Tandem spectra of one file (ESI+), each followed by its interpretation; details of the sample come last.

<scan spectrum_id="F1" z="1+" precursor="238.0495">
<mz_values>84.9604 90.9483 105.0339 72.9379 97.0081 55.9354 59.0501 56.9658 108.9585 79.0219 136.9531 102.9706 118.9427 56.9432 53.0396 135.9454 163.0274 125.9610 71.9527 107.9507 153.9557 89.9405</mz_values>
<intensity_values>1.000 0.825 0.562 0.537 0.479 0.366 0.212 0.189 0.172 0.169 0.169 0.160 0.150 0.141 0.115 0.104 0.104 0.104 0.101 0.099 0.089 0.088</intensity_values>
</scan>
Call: Likely inorganic or metal-containing ion. Observed at 4.5 min.

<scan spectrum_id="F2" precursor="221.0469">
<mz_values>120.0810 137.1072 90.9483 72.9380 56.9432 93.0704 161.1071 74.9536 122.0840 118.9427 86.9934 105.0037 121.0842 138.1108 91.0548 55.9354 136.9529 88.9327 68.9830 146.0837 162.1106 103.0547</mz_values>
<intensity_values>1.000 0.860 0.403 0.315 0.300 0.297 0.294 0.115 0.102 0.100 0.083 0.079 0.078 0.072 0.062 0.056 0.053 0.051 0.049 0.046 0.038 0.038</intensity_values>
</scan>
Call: Likely inorganic or metal-containing ion. A better scan would help confirm this. Observed at 4.5 min.

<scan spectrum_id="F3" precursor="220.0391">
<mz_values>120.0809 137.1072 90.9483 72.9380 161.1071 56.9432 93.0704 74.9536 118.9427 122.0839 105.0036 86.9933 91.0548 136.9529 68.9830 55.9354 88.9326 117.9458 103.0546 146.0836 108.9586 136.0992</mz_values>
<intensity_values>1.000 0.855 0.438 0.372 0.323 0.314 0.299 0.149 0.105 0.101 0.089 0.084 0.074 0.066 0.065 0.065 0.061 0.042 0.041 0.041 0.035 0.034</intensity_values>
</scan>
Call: Likely inorganic or metal-containing ion. A better scan would help confirm this. Observed at 4.6 min.

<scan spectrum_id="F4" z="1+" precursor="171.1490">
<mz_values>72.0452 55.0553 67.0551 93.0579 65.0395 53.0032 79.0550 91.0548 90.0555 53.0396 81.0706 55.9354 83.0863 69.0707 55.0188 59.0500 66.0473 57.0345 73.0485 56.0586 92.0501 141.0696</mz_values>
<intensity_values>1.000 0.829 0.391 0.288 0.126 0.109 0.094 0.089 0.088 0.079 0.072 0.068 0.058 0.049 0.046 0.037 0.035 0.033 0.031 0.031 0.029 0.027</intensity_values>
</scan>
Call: Likely formula C9H18N2O ([M+H]+, ion C9H19N2O+). Observed at 4.6 min.
Chance of each structure for C9H18N2O [M+H]+: 3-Cyclohexyl-1,1-dimethylurea, CN(C)C(=O)NC1CCCCC1, p=18%; other, p=82%
Peak assignments: m/z 93.0579 C6H7N+•; m/z 91.0548 C7H7+; m/z 83.0863 C6H11+; m/z 81.0706 C6H9+; m/z 79.0550 C6H7+; m/z 72.0452 C3H6NO+; m/z 69.0707 C5H9+; m/z 67.0551 C5H7+; m/z 65.0395 C5H5+; m/z 55.0553 C4H7+; m/z 55.0188 C3H3O+; m/z 53.0396 C4H5+; m/z 53.0032 C3HO+

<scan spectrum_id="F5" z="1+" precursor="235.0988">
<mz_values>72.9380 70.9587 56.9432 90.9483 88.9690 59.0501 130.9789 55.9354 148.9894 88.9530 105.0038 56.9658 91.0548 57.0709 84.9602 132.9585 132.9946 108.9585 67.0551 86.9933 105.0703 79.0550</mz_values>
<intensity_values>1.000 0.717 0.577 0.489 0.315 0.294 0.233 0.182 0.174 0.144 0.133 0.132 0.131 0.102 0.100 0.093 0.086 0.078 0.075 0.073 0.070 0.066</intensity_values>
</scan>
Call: Probably not a sample metabolite as such: iron adduct ion, FeC9H23O3+. Observed at 4.6 min.

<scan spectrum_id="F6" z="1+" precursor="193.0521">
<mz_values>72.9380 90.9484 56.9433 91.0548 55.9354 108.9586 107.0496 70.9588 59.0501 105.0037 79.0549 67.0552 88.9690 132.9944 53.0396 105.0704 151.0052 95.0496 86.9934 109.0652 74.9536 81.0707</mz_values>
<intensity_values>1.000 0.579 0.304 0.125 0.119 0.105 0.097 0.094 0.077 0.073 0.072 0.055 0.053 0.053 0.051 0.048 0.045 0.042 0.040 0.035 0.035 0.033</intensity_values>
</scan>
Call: Probably not a sample metabolite as such: iron adduct ion, FeC6H17O3+. Observed at 4.6 min.

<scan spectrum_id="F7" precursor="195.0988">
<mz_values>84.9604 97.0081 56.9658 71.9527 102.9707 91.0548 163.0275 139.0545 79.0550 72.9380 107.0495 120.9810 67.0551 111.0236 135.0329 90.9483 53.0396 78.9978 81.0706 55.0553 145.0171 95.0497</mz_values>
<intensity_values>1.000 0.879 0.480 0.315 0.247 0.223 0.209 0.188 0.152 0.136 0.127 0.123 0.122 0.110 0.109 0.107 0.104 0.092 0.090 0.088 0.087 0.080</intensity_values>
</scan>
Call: Likely formula C9H16O3 ([M+Na]+, ion C9H16NaO3+). Much of the strong signal is not assigned to this ion. Observed at 4.7 min.

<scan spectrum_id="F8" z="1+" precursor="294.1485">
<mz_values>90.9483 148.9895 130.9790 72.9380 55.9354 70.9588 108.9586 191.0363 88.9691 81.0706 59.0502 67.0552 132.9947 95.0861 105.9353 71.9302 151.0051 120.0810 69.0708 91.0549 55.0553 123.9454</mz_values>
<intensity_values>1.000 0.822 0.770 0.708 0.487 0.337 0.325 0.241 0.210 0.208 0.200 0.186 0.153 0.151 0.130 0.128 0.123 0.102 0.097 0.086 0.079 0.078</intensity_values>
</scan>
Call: Probably not a sample metabolite as such: iron adduct ion, FeC13H29NONa+. Observed at 4.7 min.

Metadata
Organism: Desmonostoc muscorum
MS platform: Q Exactive Focus
Preparation in this study: SPE fractionation with n-hexane, ethyl acetate and methanol; analysed on a Q Exactive Focus.
Material: cyanobacterial biomass extract
Method: Q Exactive Focus
Strain: LEGE 12446
Project: Desmonostoc muscorum LEGE 12446
